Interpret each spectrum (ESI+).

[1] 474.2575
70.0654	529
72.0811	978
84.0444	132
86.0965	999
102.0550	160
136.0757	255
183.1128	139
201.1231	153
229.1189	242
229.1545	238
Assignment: Ion C20H36N5O8+, likely [M+H]+ of C20H35N5O8; structure open. This scan alone may not settle the call. Retention 1.7 min.
Fragment ions: 70.0654 = C4H8N+; 72.0811 = C4H10N+; 84.0444 = C4H6NO+; 86.0965 = C5H12N+; 102.0550 = C4H8NO2+; 136.0757 = C8H10NO+; 183.1128 = C9H15N2O2+; 201.1231 = C9H17N2O3+; 229.1189 = C10H17N2O4+; 229.1545 = C11H21N2O3+

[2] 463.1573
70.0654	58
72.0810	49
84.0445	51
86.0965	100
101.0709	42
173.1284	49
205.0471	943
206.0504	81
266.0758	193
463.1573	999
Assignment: By mass alone: 86.0965 C5H12N+, 84.0445 C4H6NO+, 72.0810 C4H10N+, 70.0654 C4H8N+. Retention 1.7 min.

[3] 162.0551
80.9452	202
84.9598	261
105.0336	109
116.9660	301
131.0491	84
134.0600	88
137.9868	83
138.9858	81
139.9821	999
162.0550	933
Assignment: Reads as magnesium adduct ion (MgC3H12N3OS+). Retention 1.7 min.

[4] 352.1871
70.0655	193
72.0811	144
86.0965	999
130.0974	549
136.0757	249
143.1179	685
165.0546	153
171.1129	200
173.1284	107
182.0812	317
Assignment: [M+H]+ of C17H25N3O5; a weak lead is Gly-Ile-Tyr, CCC(C)C(NC(=O)CN)C(=O)NC(Cc1ccc(O)cc1)C(=O)O or something close to it. Retention 1.7 min.
Candidates for C17H25N3O5 [M+H]+, with the chance of each: Gly-Leu-Tyr, CC(C)CC(NC(=O)CN)C(=O)NC(Cc1ccc(O)cc1)C(=O)O 0.07; Gly-Ile-Tyr, CCC(C)C(NC(=O)CN)C(=O)NC(Cc1ccc(O)cc1)C(=O)O 0.06; Ile-Gly-Tyr, CCC(C)C(N)C(=O)NCC(=O)NC(Cc1ccc(O)cc1)C(=O)O 0.06; Leu-Gly-Tyr, CC(C)CC(N)C(=O)NCC(=O)NC(Cc1ccc(O)cc1)C(=O)O 0.05; not listed 0.76
Fragment ions: 70.0655 = C4H8N+; 72.0811 = C4H10N+; 86.0965 = C5H12N+; 130.0974 = C5H12N3O+; 136.0757 = C8H10NO+; 143.1179 = C7H15N2O+; 165.0546 = C9H9O3+ (loss of C8H17N3O2); 171.1129 = C8H15N2O2+ (loss of C9H11NO3); 173.1284 = C8H17N2O2+ (loss of C9H9NO3); 182.0812 = C9H12NO3+ (loss of C8H14N2O2)

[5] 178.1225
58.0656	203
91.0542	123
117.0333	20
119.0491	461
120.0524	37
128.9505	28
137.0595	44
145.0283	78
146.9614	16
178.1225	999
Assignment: [M]+ of C11H16NO, probably trimethyl(phenacyl)azanium, C[N+](C)(C)CC(=O)c1ccccc1. This scan alone may not settle the call. Retention 1.8 min.
Candidates for C11H16NO [M]+, with the chance of each: trimethyl(phenacyl)azanium, C[N+](C)(C)CC(=O)c1ccccc1 0.72; not listed 0.28
Fragment ions: 58.0656 = C3H8N+ dimethyliminium; 91.0542 = C7H7+ (loss of C4H9NO); 119.0491 = C8H7O+ (*CC(=O)c1ccccc1); 178.1225 = precursor

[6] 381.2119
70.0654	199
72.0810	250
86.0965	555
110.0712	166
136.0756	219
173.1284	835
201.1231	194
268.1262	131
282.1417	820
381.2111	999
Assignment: Ion C16H30N4NaO5+, likely [M+Na]+ of C16H30N4O5; structure open. Retention 1.9 min.
Candidates for C16H30N4O5 [M+Na]+, with the chance of each: Ile-Gln-Val, CCC(C)C(N)C(=O)NC(CCC(N)=O)C(=O)NC(C(=O)O)C(C)C 0.14; Leu-Gln-Val, CC(C)CC(N)C(=O)NC(CCC(N)=O)C(=O)NC(C(=O)O)C(C)C 0.03; not listed 0.83
Fragment ions: 70.0654 = C4H8N+; 72.0810 = C4H10N+; 86.0965 = C5H12N+; 110.0712 = C5H8N3+; 136.0756 = C8H10NO+; 173.1284 = C8H17N2O2+; 201.1231 = C9H17N2O3+ (loss of C7H13N2NaO2); 268.1262 = C10H19N3NaO4+ (loss of C6H11NO); 282.1417 = C11H21N3NaO4+ (loss of C5H9NO); 381.2111 = precursor

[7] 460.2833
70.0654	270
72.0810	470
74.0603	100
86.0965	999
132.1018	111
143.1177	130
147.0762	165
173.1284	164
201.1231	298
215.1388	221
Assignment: By mass alone: 86.0965 C5H12N+, 74.0603 C3H8NO+, 72.0810 C4H10N+, 70.0654 C4H8N+. Commonly read as 86.0965 (leucine or isoleucine immonium), 70.0654 (proline immonium), though other structures fit. Retention 1.9 min.

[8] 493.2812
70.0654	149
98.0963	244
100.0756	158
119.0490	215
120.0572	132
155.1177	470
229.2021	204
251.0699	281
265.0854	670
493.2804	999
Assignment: [M+H]+ of C28H36N4O4; a weak lead is O=C1C2c3cc(ccc3OC2c2ccc(O)cc2)C2CC(O)=NCCCN1CCCCNCCCN2 or something close to it. Retention 2.1 min.
Candidates for C28H36N4O4 [M+H]+, with the chance of each: O=C1C2c3cc(ccc3OC2c2ccc(O)cc2)C2CC(O)=NCCCN1CCCCNCCCN2 0.35; O=C1CC2NCCCNCCCCN(CCCN1)C(=O)C=Cc1ccc(O)c(c1)Oc1ccc2cc1 0.12; O=C1CC2NCCCNCCCCN(CCCN1)C(=O)C1c3c(cccc32)OC1c1ccc(O)cc1 0.11; O=C1CC2NCCCCNCCCN(CCCN1)C(=O)C1c3cc2ccc3OC1c1ccc(O)cc1 0.06; not listed 0.36
Fragment ions: 70.0654 = C4H8N+; 98.0963 = C6H12N+; 100.0756 = C5H10NO+; 119.0490 = C8H7O+; 120.0572 = C8H8O+•; 155.1177 = C8H15N2O+; 229.2021 = C11H25N4O+; 251.0699 = C16H11O3+; 265.0854 = C17H13O3+; 493.2804 = precursor

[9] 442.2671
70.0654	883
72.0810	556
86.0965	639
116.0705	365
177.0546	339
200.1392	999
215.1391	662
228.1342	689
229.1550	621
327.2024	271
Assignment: Ion C20H36N5O6+, likely [M+H]+ of C20H35N5O6; structure open. Likely class: Carboxylic acids and derivatives. Retention 2.1 min.
Candidates for C20H35N5O6 [M+H]+, with the chance of each: CCC(C)C(NC(=O)C(N)CC(N)=O)C(=O)NC(C(=O)N1CCCC1C(=O)O)C(C)C (in silico) 0.10; CC(C)CC(NC(=O)C(N)CC(N)=O)C(=O)NC(C(=O)N1CCCC1C(=O)O)C(C)C (in silico) 0.03; not listed 0.87
Fragment ions: 70.0654 = C4H8N+; 72.0810 = C4H10N+; 86.0965 = C5H12N+; 116.0705 = C5H10NO2+; 177.0546 = C10H9O3+; 200.1392 = C9H18N3O2+; 215.1391 = C10H19N2O3+; 228.1342 = C10H18N3O3+; 229.1550 = C11H21N2O3+; 327.2024 = C15H27N4O4+ (loss of C5H9NO2)

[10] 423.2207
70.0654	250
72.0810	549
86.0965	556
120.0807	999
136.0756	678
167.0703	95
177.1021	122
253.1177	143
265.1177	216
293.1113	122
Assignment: Ion C20H31N4O6+, likely [M+H]+ of C20H30N4O6; structure open. Retention 2.2 min.
Fragment ions: 70.0654 = C4H8N+; 72.0810 = C4H10N+; 86.0965 = C5H12N+; 120.0807 = C8H10N+; 136.0756 = C8H10NO+; 167.0703 = C9H11O3+; 177.1021 = C10H13N2O+; 253.1177 = C12H17N2O4+ (loss of C8H14N2O2); 265.1177 = C13H17N2O4+ (loss of C7H14N2O2); 293.1113 = C14H17N2O5+ (loss of C6H14N2O)

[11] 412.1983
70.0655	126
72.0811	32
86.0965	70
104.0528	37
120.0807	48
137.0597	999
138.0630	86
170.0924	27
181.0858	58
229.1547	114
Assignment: Ion C20H30NO8+, likely [M+NH4]+ of C20H26O8; structure open. This scan alone may not settle the call. Retention 2.2 min.
Fragment ions: 137.0597 = C8H9O2+; 181.0858 = C10H13O3+

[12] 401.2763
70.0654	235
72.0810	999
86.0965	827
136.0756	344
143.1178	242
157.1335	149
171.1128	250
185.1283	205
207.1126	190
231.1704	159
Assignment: [M+H]+ of C19H36N4O5; a weak lead is CCC(C)C(NC(=O)C(NC(=O)C(C)NC(=O)C(N)C(C)C)C(C)C)C(=O)O or something close to it. Retention 2.2 min.
Fragment ions: 70.0654 = C4H8N+; 72.0810 = C4H10N+; 86.0965 = C5H12N+; 136.0756 = C8H10NO+; 143.1178 = C7H15N2O+; 157.1335 = C8H17N2O+; 171.1128 = C8H15N2O2+; 185.1283 = C9H17N2O2+; 207.1126 = C11H15N2O2+ (loss of C8H22N2O3); 231.1704 = C11H23N2O3+ (loss of C8H14N2O2)

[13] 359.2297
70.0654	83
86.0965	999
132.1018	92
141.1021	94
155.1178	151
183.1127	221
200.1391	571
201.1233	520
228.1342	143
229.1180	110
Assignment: [M+H]+ of C16H30N4O5; a weak lead is Asn-Leu-Ile, CCC(C)C(NC(=O)C(CC(C)C)NC(=O)C(N)CC(N)=O)C(=O)O or something close to it. Retention 2.2 min.
Fragment ions: 70.0654 = C4H8N+; 86.0965 = C5H12N+; 132.1018 = C6H14NO2+; 141.1021 = C7H13N2O+; 155.1178 = C8H15N2O+; 183.1127 = C9H15N2O2+ (loss of C7H16N2O3); 200.1391 = C9H18N3O2+ (loss of C7H13NO3); 201.1233 = C9H17N2O3+ (loss of C7H14N2O2); 228.1342 = C10H18N3O3+ (loss of C6H13NO2); 229.1180 = C10H17N2O4+ (loss of C6H14N2O)

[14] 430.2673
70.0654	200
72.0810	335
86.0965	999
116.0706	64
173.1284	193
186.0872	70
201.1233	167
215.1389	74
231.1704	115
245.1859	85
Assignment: Ion C19H36N5O6+, likely [M+H]+ of C19H35N5O6; structure open. Retention 2.3 min.
Fragment ions: 70.0654 = C4H8N+; 72.0810 = C4H10N+; 86.0965 = C5H12N+; 116.0706 = C5H10NO2+; 173.1284 = C8H17N2O2+; 186.0872 = C7H12N3O3+; 201.1233 = C9H17N2O3+; 215.1389 = C10H19N2O3+; 231.1704 = C11H23N2O3+ (loss of C8H13N3O3); 245.1859 = C12H25N2O3+ (loss of C7H11N3O3)

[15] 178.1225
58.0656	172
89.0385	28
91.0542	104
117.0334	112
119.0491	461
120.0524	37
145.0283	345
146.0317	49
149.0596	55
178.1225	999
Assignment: Ion C11H16NO+, likely [M]+ of C11H16NO; structure open. Retention 2.4 min.
Candidates for C11H16NO [M]+, with the chance of each: (3-formylphenyl)methyl-trimethylazanium, C[N+](C)(C)Cc1cccc(C=O)c1 0.15; trimethyl(phenacyl)azanium, C[N+](C)(C)CC(=O)c1ccccc1 0.15; (2-formylphenyl)methyl-trimethylazanium, C[N+](C)(C)Cc1ccccc1C=O 0.10; (4-formylphenyl)methyl-trimethylazanium, C[N+](C)(C)Cc1ccc(C=O)cc1 0.04; not listed 0.56
Fragment ions: 58.0656 = C3H8N+ (loss of C8H8O); 89.0385 = C7H5+ (loss of C4H11NO); 91.0542 = C7H7+ (loss of C4H9NO); 119.0491 = C8H7O+ (loss of C3H9N); 178.1225 = precursor

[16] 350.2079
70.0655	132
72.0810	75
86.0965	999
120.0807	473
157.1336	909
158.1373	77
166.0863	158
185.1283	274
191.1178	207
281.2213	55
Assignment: Ion C18H28N3O4+, likely [M+H]+ of C18H27N3O4; structure open. Retention 2.4 min.
Candidates for C18H27N3O4 [M+H]+, with the chance of each: Ala-Ile-Phe, CCC(C)C(NC(=O)C(C)N)C(=O)NC(Cc1ccccc1)C(=O)O 0.08; Leu-Ala-Phe, CC(C)CC(N)C(=O)NC(C)C(=O)NC(Cc1ccccc1)C(=O)O 0.05; not listed 0.87
Fragment ions: 70.0655 = C4H8N+; 72.0810 = C4H10N+; 86.0965 = C5H12N+; 120.0807 = C8H10N+; 157.1336 = C8H17N2O+ (loss of C10H11NO3); 166.0863 = C9H12NO2+ (loss of C9H16N2O2); 185.1283 = C9H17N2O2+ (loss of C9H11NO2); 191.1178 = C11H15N2O+ (loss of C7H13NO3)

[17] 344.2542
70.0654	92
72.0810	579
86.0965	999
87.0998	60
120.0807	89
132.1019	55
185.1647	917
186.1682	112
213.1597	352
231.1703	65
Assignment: [M+H]+ of C17H33N3O4; a weak lead is Val-Leu-Ile, CCC(C)C(NC(=O)C(CC(C)C)NC(=O)C(N)C(C)C)C(=O)O or something close to it. Retention 2.5 min.
Candidates for C17H33N3O4 [M+H]+, with the chance of each: Val-Ile-Ile, CCC(C)C(NC(=O)C(NC(=O)C(N)C(C)C)C(C)CC)C(=O)O 0.06; Val-Ile-Leu, CCC(C)C(NC(=O)C(N)C(C)C)C(=O)NC(CC(C)C)C(=O)O 0.04; Val-Leu-Ile, CCC(C)C(NC(=O)C(CC(C)C)NC(=O)C(N)C(C)C)C(=O)O 0.03; not listed 0.87
Fragment ions: 70.0654 = C4H8N+; 72.0810 = C4H10N+; 86.0965 = C5H12N+; 120.0807 = C8H10N+; 132.1019 = C6H14NO2+; 185.1647 = C10H21N2O+ (loss of C7H13NO3); 213.1597 = C11H21N2O2+ (loss of C6H13NO2); 231.1703 = C11H23N2O3+ (loss of C6H11NO)

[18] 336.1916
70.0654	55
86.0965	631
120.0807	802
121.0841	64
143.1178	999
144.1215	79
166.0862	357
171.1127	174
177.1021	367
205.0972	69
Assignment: [M+H]+ of C17H25N3O4; a weak lead is Gly-Leu-Phe, CC(C)CC(NC(=O)CN)C(=O)NC(Cc1ccccc1)C(=O)O or something close to it. Retention 2.5 min.
Candidates for C17H25N3O4 [M+H]+, with the chance of each: Gly-Leu-Phe, CC(C)CC(NC(=O)CN)C(=O)NC(Cc1ccccc1)C(=O)O 0.29; Gly-Phe-Leu, CC(C)CC(NC(=O)C(Cc1ccccc1)NC(=O)CN)C(=O)O 0.05; Gly-Phe-Ile, CCC(C)C(NC(=O)C(Cc1ccccc1)NC(=O)CN)C(=O)O 0.05; Gly-Ile-Phe, CCC(C)C(NC(=O)CN)C(=O)NC(Cc1ccccc1)C(=O)O 0.05; not listed 0.56
Fragment ions: 70.0654 = C4H8N+; 86.0965 = C5H12N+; 120.0807 = C8H10N+; 143.1178 = C7H15N2O+ (loss of C10H11NO3); 166.0862 = C9H12NO2+ (loss of C8H14N2O2); 171.1127 = C8H15N2O2+ (loss of C9H11NO2); 177.1021 = C10H13N2O+ (loss of C7H13NO3); 205.0972 = C11H13N2O2+ (loss of C6H13NO2)

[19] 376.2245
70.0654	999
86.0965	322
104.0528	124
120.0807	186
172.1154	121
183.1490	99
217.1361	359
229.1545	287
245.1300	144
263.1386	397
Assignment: Ion C20H30N3O4+, likely [M+H]+ of C20H29N3O4; structure open. Retention 2.6 min.
Fragment ions: 70.0654 = C4H8N+; 86.0965 = C5H12N+; 120.0807 = C8H10N+; 183.1490 = C10H19N2O+ (loss of C10H11NO3); 229.1545 = C11H21N2O3+ (loss of C9H9NO); 245.1300 = C14H17N2O2+ (loss of C6H13NO2); 263.1386 = C14H19N2O3+ (loss of C6H11NO)

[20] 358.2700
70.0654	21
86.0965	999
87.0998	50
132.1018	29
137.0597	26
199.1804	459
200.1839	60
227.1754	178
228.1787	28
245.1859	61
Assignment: Ion C18H36N3O4+, likely [M+H]+ of C18H35N3O4; structure open. Retention 2.7 min.
Candidates for C18H35N3O4 [M+H]+, with the chance of each: Leu-leu-leu, CC(C)CC(N)C(=O)NC(CC(C)C)C(=O)NC(CC(C)C)C(=O)O 0.15; Ile-Ile-Ile, CCC(C)C(N)C(=O)NC(C(=O)NC(C(=O)O)C(C)CC)C(C)CC 0.04; not listed 0.81
Fragment ions: 86.0965 = C5H12N+; 199.1804 = C11H23N2O+ (loss of C7H13NO3); 227.1754 = C12H23N2O2+ (loss of C6H13NO2); 245.1859 = C12H25N2O3+ (loss of C6H11NO)

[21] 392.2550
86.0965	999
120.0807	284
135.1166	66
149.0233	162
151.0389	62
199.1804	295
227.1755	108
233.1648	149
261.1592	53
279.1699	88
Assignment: [M+H]+ of C21H33N3O4; a weak lead is Leu-Leu-Phe, CC(C)CC(N)C(=O)NC(CC(C)C)C(=O)NC(Cc1ccccc1)C(=O)O or something close to it. Retention 2.8 min.
Candidates for C21H33N3O4 [M+H]+, with the chance of each: Leu-Leu-Phe, CC(C)CC(N)C(=O)NC(CC(C)C)C(=O)NC(Cc1ccccc1)C(=O)O 0.21; Ile-Leu-Phe, CCC(C)C(N)C(=O)NC(CC(C)C)C(=O)NC(Cc1ccccc1)C(=O)O 0.05; Leu-Ile-Phe, CCC(C)C(NC(=O)C(N)CC(C)C)C(=O)NC(Cc1ccccc1)C(=O)O 0.05; Ile-Ile-Phe, CCC(C)C(N)C(=O)NC(C(=O)NC(Cc1ccccc1)C(=O)O)C(C)CC 0.04; not listed 0.65
Fragment ions: 86.0965 = C5H12N+; 120.0807 = C8H10N+; 135.1166 = C10H15+; 149.0233 = C8H5O3+; 151.0389 = C8H7O3+; 199.1804 = C11H23N2O+ (loss of C10H11NO3); 227.1755 = C12H23N2O2+ (loss of C9H11NO2); 233.1648 = C14H21N2O+ (loss of C7H13NO3); 261.1592 = C15H21N2O2+ (loss of C6H13NO2); 279.1699 = C15H23N2O3+ (loss of C6H11NO)

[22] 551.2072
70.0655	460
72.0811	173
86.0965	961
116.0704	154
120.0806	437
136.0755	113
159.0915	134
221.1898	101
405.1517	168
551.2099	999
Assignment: Precursor loses C6H10O4 to 405.1517. By mass alone: 159.0915 C10H11N2+, 120.0806 C8H10N+, 116.0704 C5H10NO2+, 86.0965 C5H12N+, 72.0811 C4H10N+, 70.0655 C4H8N+. Commonly read as 120.0806 (phenylalanine immonium), 86.0965 (leucine or isoleucine immonium), 70.0655 (proline immonium), though other structures fit. Ranked ion formulas (unconfirmed): C22H35N2O14+ 0.31. Retention 2.9 min.

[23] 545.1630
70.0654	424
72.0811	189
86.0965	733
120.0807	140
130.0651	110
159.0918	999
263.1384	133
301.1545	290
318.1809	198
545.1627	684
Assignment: By mass alone: 130.0651 C9H8N+, 120.0807 C8H10N+, 86.0965 C5H12N+, 72.0811 C4H10N+, 70.0654 C4H8N+. Commonly read as 86.0965 (leucine or isoleucine immonium), 70.0654 (proline immonium), though other structures fit. Retention 3.0 min.

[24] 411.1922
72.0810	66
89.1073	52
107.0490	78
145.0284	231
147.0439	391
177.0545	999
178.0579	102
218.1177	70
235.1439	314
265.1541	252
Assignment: [M+H]+ of C23H26N2O5, probably COc1cc(C=CC(=O)NCCCCNC(=O)C=Cc2ccc(O)cc2)ccc1O. Likely class: Cinnamic acids and derivatives. Retention 3.0 min.
Candidates for C23H26N2O5 [M+H]+, with the chance of each: COc1cc(C=CC(=O)NCCCCNC(=O)C=Cc2ccc(O)cc2)ccc1O 0.71; Coumaroyl feruloylputrescine, COc1cc(C=CC(=O)N(CCCCN)C(=O)C=Cc2ccc(O)cc2)ccc1O 0.04; not listed 0.25
Fragment ions: 72.0810 = C4H10N+; 89.1073 = C4H13N2+; 107.0490 = C7H7O+; 145.0284 = C9H5O2+; 147.0439 = C9H7O2+ coumaroyl acylium; 177.0545 = C10H9O3+ feruloyl acylium; 218.1177 = C13H16NO2+ (*CCCCNC(=O)C=Cc1ccc(O)cc1); 235.1439 = C13H19N2O2+ (*NCCCCNC(=O)C=Cc1ccc(O)cc1); 265.1541 = C14H21N2O3+ (loss of C9H6O2)

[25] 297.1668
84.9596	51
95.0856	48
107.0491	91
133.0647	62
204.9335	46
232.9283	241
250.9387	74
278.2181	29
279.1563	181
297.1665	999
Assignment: Precursor loses H2O to 279.1563. By mass alone: 95.0856 C7H11+. Retention 3.2 min.

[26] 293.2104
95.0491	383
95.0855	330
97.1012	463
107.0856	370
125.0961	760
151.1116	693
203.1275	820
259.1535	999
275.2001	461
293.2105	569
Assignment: The ion is C18H29O3+. Retention 3.3 min.
Fragment ions: 95.0491 = C6H7O+ (loss of C12H22O2); 95.0855 = C7H11+ (loss of C11H18O3); 97.1012 = C7H13+ (loss of C11H16O3); 107.0856 = C8H11+ (loss of C10H18O3); 125.0961 = C8H13O+ (loss of C10H16O2); 151.1116 = C10H15O+ (loss of C8H14O2); 275.2001 = C18H27O2+ (loss of H2O); 293.2105 = precursor

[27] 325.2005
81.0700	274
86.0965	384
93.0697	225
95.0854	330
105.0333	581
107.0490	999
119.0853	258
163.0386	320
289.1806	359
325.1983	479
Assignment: Precursor loses 2 H2O to 289.1806. By mass alone: 119.0853 C9H11+, 95.0854 C7H11+, 93.0697 C7H9+, 86.0965 C5H12N+, 81.0700 C6H9+. Commonly read as 86.0965 (leucine or isoleucine immonium), though other structures fit. Retention 3.4 min.

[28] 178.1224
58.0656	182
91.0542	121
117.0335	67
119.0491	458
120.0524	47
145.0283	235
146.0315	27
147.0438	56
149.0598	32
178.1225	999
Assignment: Ion C11H16NO+, likely [M]+ of C11H16NO; structure open. This scan alone may not settle the call. Retention 3.5 min.
Candidates for C11H16NO [M]+, with the chance of each: (3-formylphenyl)methyl-trimethylazanium, C[N+](C)(C)Cc1cccc(C=O)c1 0.23; trimethyl(phenacyl)azanium, C[N+](C)(C)CC(=O)c1ccccc1 0.13; (2-formylphenyl)methyl-trimethylazanium, C[N+](C)(C)Cc1ccccc1C=O 0.08; (4-formylphenyl)methyl-trimethylazanium, C[N+](C)(C)Cc1ccc(C=O)cc1 0.03; not listed 0.53
Fragment ions: 58.0656 = C3H8N+ (loss of C8H8O); 91.0542 = C7H7+ (loss of C4H9NO); 119.0491 = C8H7O+ (loss of C3H9N); 178.1225 = precursor

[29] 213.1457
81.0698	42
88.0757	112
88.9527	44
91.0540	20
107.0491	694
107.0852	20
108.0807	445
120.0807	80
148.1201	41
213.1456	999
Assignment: Not annotated. Retention 3.5 min.

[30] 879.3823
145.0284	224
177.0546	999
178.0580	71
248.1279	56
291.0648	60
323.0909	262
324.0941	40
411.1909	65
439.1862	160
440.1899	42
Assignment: Ion formula probably C48H55N4O12+. This scan alone may not settle the call. Retention 3.5 min.
Fragment ions: 145.0284 = C9H5O2+; 177.0546 = C10H9O3+; 248.1279 = C14H18NO3+; 411.1909 = C23H27N2O5+; 439.1862 = C24H27N2O6+

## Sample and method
Sample origin: Mus musculus
Mass spectrometer: Q Exactive
Run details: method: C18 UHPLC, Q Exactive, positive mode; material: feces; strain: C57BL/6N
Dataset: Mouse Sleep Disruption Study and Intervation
